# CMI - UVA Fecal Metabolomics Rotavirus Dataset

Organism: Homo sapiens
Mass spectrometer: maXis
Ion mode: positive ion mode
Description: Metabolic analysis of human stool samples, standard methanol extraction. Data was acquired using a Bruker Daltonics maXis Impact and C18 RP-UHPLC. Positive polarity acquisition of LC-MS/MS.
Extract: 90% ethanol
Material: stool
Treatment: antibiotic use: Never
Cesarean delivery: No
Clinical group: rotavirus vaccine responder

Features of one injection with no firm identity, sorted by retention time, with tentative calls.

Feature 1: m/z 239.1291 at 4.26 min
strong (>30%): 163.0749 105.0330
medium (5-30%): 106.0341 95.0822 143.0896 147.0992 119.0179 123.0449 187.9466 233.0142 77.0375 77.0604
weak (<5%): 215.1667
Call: Likely formula C13H18O4 ([M+H]+, ion C13H19O4+). A better scan would help confirm this. (p = 0.88).
Ranked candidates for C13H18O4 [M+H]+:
1-(2-hydroxypropoxy)propan-2-yl benzoate, CC(O)COCC(C)OC(=O)c1ccccc1 (29%)
3-(3-hydroxypropoxy)propyl benzoate, O=C(OCCCOCCCO)c1ccccc1 (10%)
2-(2-hydroxypropoxy)propyl benzoate, CC(O)COC(C)COC(=O)c1ccccc1 (5%)
1-(1-hydroxypropan-2-yloxy)propan-2-yl benzoate, CC(CO)OCC(C)OC(=O)c1ccccc1 (5%)
2-(1-hydroxypropan-2-yloxy)propyl benzoate, CC(CO)OC(C)COC(=O)c1ccccc1 (3%)
something else (48%)

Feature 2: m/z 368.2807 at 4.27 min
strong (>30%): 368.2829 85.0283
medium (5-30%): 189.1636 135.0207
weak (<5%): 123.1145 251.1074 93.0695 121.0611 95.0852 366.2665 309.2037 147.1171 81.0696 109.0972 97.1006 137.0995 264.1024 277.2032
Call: Fragments with one fitting formula: 147.1171 C11H15+, 95.0852 C7H11+, 85.0283 C4H5O2+, 81.0696 C6H9+. Ranked ion formulas (unconfirmed): C21H38NO4+ (score 0.49, explains 36%).

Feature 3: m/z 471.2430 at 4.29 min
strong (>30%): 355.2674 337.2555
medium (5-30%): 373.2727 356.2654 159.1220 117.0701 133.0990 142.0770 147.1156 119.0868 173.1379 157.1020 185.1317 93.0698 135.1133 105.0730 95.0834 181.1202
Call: Fragment formulas: 355.2674 C21H39O2S+, 157.1020 C12H13+, 119.0868 C9H11+, 117.0701 C9H9+. Likely formula C24H38O7S ([M+H]+, ion C24H39O7S+).

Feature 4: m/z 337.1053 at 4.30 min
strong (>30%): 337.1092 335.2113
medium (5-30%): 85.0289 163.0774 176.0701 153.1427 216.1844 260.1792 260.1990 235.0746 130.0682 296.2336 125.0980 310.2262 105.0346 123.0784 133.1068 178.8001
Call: Fragments with one fitting formula: 85.0289 C4H5O2+.

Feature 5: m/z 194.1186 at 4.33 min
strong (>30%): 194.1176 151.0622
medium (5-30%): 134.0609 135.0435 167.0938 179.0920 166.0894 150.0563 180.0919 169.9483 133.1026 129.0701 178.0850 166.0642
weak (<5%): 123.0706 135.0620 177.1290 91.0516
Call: Main product ions: 150.0563 C8H8NO2+, 135.0435 C8H7O2+, 134.0609 C8H8NO+, 129.0701 C10H9+. Likely formula C11H15NO2 ([M+H]+, ion C11H16NO2+). (p = 0.90).
Ranked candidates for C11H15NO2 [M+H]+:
Ethyl 4-(dimethylamino)benzoate, CCOC(=O)c1ccc(N(C)C)cc1 (22%)
something else (78%)

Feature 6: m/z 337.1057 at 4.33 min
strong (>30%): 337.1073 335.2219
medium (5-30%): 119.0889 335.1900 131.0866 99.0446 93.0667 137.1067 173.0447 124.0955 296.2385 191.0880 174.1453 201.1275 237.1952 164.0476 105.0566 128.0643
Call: The ion is C18H18NaO5+. This ion alone may not settle the call.

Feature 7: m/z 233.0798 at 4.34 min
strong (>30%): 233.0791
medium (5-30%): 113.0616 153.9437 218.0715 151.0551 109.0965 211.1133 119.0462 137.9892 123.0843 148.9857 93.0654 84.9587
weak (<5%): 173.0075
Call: Ion formula probably C11H14NaO4+. A better scan would help confirm this.

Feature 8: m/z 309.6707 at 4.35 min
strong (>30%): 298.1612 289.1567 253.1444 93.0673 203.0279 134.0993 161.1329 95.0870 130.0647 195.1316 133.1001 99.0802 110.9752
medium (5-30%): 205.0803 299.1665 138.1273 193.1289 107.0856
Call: Fragments with one fitting formula: 107.0856 C8H11+.

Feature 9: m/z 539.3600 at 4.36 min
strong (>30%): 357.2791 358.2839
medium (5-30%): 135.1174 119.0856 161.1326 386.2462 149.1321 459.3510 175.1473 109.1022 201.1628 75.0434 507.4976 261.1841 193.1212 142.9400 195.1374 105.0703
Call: Likely formula C30H50O8 ([M+H]+, ion C30H51O8+). (p = 0.79).
Ranked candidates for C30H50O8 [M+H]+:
CC(CCC(=O)O)C1CCC2C3C(O)CC4CC(OC5OC(C)C(O)C(O)C5O)CCC4(C)C3CCC12C (in silico) (10%)
something else (90%)

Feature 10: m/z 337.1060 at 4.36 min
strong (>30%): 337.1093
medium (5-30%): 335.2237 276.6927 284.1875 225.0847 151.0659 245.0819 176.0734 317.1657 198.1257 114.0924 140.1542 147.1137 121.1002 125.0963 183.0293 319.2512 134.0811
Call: Fragments with one fitting formula: 147.1137 C6H15N2O2+, 134.0811 C5H12NO3+, 125.0963 C8H13O+.

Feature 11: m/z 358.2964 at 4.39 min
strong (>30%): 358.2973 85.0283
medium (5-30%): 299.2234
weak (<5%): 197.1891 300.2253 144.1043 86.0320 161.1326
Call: Neutral losses: C3H9N to 299.2234. The ion is C20H40NO4+. A better scan would help confirm this. (p = 0.97)

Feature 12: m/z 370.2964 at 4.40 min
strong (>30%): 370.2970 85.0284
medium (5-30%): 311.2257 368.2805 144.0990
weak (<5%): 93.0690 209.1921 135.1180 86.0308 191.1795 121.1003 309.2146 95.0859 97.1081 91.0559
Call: The ion is C21H40NO4+. A better scan would help confirm this. (p = 0.97)

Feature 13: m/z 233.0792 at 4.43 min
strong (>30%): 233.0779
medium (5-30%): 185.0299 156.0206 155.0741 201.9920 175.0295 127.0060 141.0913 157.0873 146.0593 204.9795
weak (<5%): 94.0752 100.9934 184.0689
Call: Ion formula probably C11H14NaO4+. A better scan would help confirm this.

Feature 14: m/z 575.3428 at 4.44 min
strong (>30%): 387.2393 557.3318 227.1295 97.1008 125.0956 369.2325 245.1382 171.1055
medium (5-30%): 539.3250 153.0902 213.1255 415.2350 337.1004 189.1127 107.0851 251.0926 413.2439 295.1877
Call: Neutral losses: H2O to 557.3318. Fragments: 557.3318 C29H49O10+, 539.3250 C29H47O9+, 387.2393 C20H35O7+, 245.1382 C12H21O5+, 125.0956 C8H13O+, 97.1008 C7H13+. Likely formula C29H50O11 ([M+H]+, ion C29H51O11+). (p = 0.90)

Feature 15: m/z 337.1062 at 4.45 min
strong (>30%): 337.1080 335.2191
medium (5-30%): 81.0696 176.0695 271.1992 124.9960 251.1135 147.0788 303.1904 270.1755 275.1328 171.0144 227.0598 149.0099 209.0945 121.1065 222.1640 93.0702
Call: Fragments with one fitting formula: 93.0702 C7H9+, 81.0696 C6H9+.

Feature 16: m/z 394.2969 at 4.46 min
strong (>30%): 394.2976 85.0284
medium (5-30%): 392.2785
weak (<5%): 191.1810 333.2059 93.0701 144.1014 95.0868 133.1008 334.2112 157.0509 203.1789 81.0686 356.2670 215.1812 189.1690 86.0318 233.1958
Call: Ion formula probably C23H40NO4+. A better scan would help confirm this. (p = 0.86)

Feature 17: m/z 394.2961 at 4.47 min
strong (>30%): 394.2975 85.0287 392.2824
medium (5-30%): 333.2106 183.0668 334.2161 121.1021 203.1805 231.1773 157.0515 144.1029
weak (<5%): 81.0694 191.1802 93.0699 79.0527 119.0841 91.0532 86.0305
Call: Main product ions: 203.1805 C15H23+, 191.1802 C14H23+, 144.1029 C7H14NO2+, 121.1021 C9H13+, 85.0287 C4H5O2+, 81.0694 C6H9+. The ion is C23H40NO4+.

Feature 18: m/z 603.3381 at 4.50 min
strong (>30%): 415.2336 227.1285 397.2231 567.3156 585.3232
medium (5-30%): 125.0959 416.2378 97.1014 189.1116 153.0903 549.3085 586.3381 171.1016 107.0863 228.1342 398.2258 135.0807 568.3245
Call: Neutral losses: 2 H2O to 567.3156. Peaks explained: 567.3156 C30H47O10+, 415.2336 C21H35O8+, 397.2231 C21H33O7+, 227.1285 C12H19O4+, 125.0959 C8H13O+, 97.1014 C7H13+. Ion formula probably C30H51O12+.

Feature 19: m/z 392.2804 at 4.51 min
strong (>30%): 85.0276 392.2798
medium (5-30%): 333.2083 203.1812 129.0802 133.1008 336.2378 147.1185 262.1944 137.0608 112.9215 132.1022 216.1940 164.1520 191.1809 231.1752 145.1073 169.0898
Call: Main product ions: 333.2083 C20H29O4+, 137.0608 C8H9O2+, 133.1008 C10H13+. Ion formula probably C23H38NO4+.

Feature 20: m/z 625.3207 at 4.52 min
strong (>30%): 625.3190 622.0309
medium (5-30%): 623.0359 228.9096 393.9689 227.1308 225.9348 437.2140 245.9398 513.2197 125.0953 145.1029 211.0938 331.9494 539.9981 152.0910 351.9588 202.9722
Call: Ion formula probably C30H50NaO12+. A better scan would help confirm this.

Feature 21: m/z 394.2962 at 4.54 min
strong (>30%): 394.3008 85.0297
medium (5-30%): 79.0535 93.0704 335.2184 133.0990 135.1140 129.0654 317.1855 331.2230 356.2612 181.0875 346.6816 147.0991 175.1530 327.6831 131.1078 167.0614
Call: Fragments with one fitting formula: 167.0614 C11H7N2+, 93.0704 C7H9+.

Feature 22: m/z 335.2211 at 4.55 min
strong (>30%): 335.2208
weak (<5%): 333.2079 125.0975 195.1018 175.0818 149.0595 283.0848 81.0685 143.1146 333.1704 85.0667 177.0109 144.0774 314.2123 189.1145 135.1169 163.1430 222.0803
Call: Ion formula probably C18H32NaO4+. A better scan would help confirm this.

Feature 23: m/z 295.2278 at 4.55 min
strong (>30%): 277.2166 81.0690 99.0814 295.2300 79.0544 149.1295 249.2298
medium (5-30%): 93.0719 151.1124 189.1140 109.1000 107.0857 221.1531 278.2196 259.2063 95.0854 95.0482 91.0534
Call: Neutral losses: H2O to 277.2166, 2 H2O to 259.2063. Peaks explained: 277.2166 C18H29O2+, 151.1124 C10H15O+, 99.0814 C6H11O+, 79.0544 C6H7+. The ion is C18H31O3+.

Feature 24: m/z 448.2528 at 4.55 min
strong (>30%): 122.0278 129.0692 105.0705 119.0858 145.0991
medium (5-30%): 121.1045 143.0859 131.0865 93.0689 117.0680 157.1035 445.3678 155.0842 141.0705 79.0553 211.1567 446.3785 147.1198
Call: Ion formula probably C25H38NO4S+. A better scan would help confirm this. (p = 0.74)

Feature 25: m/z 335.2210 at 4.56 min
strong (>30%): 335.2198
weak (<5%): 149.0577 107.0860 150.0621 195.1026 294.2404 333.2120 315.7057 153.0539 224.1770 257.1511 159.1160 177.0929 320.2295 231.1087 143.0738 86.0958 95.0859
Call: Fragments with one fitting formula: 107.0860 C8H11+, 95.0859 C7H11+.
